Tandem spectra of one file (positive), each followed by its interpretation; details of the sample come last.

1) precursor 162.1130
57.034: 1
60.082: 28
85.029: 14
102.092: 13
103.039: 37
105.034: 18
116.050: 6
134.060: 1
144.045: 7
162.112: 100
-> Low-mass fragments fit 103.039 C4H7O3+, 60.082 C3H10N+. Elutes at 0.4 min.

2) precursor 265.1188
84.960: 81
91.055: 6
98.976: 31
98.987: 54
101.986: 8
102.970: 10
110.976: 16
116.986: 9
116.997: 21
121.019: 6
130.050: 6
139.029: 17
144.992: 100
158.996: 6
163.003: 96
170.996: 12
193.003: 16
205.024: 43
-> Probably not a sample metabolite as such: calcium adduct ion, CaC7H21N4O4+. Elutes at 0.4 min.

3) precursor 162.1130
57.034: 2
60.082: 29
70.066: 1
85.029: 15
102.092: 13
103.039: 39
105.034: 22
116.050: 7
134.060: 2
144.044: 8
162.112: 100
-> Low-mass fragments fit 103.039 C4H7O3+, 60.082 C3H10N+. Elutes at 0.4 min.

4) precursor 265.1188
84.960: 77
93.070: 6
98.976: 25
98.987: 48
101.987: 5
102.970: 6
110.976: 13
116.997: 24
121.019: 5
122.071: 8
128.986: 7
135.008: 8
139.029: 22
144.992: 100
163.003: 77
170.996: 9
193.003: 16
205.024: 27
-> Probably not a sample metabolite as such: calcium adduct ion, CaC7H21N4O4+. Elutes at 0.4 min.

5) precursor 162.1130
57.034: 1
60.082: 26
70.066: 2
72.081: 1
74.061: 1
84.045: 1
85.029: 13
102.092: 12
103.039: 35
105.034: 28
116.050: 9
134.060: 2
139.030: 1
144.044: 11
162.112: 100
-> Low-mass fragments fit 103.039 C4H7O3+, 60.082 C3H10N+. Elutes at 0.4 min.

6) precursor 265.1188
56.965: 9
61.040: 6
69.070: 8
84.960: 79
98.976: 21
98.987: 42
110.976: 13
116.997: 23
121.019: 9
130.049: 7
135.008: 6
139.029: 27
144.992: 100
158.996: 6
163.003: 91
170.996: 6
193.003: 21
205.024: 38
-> Probably not a sample metabolite as such: calcium adduct ion, CaC7H21N4O4+. Elutes at 0.4 min.

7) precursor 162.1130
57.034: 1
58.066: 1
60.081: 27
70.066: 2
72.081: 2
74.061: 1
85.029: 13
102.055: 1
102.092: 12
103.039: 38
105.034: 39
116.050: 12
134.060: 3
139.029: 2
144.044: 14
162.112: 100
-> Low-mass fragments fit 103.039 C4H7O3+, 72.081 C4H10N+, 60.081 C3H10N+. Elutes at 0.4 min.

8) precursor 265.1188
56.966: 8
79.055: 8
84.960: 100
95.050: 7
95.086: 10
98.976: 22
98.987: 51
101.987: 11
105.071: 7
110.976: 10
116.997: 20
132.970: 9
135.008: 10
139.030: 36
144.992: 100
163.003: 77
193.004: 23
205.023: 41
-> Probably not a sample metabolite as such: calcium adduct ion, CaC7H21N4O4+. Elutes at 0.4 min.

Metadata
Mass spectrometer: Q Exactive Plus
Preparation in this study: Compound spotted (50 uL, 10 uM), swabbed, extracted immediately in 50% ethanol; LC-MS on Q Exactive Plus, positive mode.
Method: positive mode, Q Exactive Plus
Run type: pooled QC
Project: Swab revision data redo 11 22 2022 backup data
Keywords: mass spectrometry, Carnitine, Cyclobenzaprine, Hydroxybupropion, Phenylacetyl L-glutamine
